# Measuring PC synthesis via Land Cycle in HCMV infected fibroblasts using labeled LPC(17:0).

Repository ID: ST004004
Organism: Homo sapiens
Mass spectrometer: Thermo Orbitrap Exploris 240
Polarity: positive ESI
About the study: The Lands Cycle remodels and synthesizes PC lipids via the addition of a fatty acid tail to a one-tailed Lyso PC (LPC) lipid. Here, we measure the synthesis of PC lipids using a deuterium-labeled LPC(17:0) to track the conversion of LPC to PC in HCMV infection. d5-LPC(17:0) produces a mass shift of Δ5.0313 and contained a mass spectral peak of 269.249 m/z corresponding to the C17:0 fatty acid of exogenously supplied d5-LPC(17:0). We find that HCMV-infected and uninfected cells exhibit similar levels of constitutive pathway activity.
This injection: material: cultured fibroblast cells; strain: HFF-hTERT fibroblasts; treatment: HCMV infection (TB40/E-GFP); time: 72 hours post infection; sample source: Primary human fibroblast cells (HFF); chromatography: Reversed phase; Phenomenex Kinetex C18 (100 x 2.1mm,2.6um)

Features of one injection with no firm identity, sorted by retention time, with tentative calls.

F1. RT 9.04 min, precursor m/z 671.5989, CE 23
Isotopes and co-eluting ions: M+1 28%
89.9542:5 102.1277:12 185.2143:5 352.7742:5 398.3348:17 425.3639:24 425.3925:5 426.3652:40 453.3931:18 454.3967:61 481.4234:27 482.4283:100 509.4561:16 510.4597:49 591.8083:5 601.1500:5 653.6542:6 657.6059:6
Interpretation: Tentative composition C40H80NO6+. The selected precursor is its M+1 isotope peak.

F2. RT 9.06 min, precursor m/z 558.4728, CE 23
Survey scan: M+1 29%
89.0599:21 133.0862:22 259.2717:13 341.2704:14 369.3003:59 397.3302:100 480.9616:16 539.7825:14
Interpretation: Tentative composition C32H64NO6+.
Peaks:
  369.3003 C22H41O4+
  397.3302 C24H45O4+

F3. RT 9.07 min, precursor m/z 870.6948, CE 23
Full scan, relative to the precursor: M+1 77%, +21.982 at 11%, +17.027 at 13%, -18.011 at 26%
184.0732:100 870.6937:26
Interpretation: C50H97NO8P+; most likely C50H96NO8P as [M+H]+. No structure assigned. A better scan would help confirm this.
Peaks:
  184.0732 C5H15NO4P+
  870.6937 C50H97NO8P+ (precursor)

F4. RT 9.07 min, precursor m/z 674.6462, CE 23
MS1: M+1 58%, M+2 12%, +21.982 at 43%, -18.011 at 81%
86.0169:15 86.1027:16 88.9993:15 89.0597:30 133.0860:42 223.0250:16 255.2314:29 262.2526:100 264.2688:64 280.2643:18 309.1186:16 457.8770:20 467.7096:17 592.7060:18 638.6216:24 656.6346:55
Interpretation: A weak lead: Cer 44:3;O2, C44H83NO3, [M+H]+.
Peaks:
  255.2314 C16H31O2+
  262.2526 C18H32N+
  264.2688 C18H34N+
  280.2643 C18H34NO+
  638.6216 C44H80NO+ (2 H2O lost)
  656.6346 C44H82NO2+ (H2O lost)

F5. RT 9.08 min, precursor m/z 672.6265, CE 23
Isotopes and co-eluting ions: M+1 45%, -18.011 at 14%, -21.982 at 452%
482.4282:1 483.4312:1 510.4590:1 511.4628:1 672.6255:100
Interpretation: The ion is C42H83NNaO3+. Another ion of the same compound would help confirm this.

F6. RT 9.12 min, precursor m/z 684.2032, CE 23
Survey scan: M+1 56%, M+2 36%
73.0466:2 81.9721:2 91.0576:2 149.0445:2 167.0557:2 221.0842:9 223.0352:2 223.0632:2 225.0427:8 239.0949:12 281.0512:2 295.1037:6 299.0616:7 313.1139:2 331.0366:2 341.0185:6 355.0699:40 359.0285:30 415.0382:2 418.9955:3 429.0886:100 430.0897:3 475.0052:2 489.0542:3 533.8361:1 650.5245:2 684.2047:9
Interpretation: Likely siloxane background ion.

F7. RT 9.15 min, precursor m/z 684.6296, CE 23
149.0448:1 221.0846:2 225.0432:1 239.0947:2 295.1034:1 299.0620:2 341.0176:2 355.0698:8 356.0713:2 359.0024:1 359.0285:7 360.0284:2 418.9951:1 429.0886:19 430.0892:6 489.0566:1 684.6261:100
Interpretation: Likely siloxane background ion. The spectrum may be mixed.

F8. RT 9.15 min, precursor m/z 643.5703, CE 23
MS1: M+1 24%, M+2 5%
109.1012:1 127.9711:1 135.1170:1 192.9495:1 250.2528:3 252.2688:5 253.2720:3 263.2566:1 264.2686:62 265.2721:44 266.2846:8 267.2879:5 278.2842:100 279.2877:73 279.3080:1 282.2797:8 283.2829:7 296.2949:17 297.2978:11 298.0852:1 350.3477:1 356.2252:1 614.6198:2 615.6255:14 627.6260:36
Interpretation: The ion is C38H76NO6+. Likely class: Glycerolipids. The selected precursor is its M+1 isotope peak.

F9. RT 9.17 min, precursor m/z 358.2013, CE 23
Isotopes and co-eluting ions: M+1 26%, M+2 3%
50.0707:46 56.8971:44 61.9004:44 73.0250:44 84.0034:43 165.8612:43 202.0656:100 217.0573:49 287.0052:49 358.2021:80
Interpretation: Tentative composition C21H28NO4+. A better scan would help confirm this.

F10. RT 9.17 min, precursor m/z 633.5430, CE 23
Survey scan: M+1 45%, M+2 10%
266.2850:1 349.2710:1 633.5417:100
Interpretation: Tentative composition C38H74NaO5+.
Peaks:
  349.2710 C20H38NaO3+
  633.5417 C38H74NaO5+ (precursor)

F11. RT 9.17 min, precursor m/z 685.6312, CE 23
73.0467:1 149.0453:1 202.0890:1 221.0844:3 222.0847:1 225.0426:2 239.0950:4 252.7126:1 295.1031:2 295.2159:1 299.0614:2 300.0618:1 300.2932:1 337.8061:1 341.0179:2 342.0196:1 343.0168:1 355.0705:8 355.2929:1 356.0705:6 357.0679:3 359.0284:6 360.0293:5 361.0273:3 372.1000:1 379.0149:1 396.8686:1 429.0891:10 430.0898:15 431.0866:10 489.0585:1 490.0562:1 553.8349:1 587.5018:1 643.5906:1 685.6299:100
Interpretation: Likely siloxane background ion. The spectrum may be mixed.

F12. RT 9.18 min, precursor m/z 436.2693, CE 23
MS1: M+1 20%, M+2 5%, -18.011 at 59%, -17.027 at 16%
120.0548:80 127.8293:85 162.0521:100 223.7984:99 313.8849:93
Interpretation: Tentative composition C24H38NO6+. A better scan would help confirm this. Some main peaks are unassigned, so the spectrum may be mixed.

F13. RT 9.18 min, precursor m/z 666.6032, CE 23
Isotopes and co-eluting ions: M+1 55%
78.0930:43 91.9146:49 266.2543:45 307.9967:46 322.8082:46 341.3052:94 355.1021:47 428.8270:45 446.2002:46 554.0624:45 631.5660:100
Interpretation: Tentative composition C41H80NO5+.

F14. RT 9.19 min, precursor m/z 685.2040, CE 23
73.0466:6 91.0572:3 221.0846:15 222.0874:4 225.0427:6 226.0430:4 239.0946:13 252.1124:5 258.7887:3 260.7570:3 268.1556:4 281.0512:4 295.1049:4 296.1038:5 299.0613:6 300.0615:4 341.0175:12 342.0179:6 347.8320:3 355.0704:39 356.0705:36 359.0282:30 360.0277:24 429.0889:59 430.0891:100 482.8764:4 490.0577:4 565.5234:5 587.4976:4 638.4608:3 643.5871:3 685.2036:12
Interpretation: Likely siloxane background ion. The spectrum may be mixed.

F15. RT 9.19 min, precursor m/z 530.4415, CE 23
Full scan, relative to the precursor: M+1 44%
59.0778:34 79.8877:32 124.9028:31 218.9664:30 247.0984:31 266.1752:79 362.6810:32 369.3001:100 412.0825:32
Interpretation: Tentative composition C30H60NO6+. A better scan would help confirm this.

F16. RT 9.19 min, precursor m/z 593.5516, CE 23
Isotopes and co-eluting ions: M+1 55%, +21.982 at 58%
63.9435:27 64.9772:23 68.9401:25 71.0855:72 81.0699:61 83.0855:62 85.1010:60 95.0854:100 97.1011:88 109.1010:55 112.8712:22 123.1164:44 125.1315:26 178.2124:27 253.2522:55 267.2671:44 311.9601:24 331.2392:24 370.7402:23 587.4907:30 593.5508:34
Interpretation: Tentative composition C38H73O4+.
Peaks:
  71.0855 C5H11+
  81.0699 C6H9+
  83.0855 C6H11+
  85.1010 C6H13+
  95.0854 C7H11+
  97.1011 C7H13+
  109.1010 C8H13+
  123.1164 C9H15+
  125.1315 C9H17+
  253.2522 C17H33O+
  593.5508 C38H73O4+ (precursor)
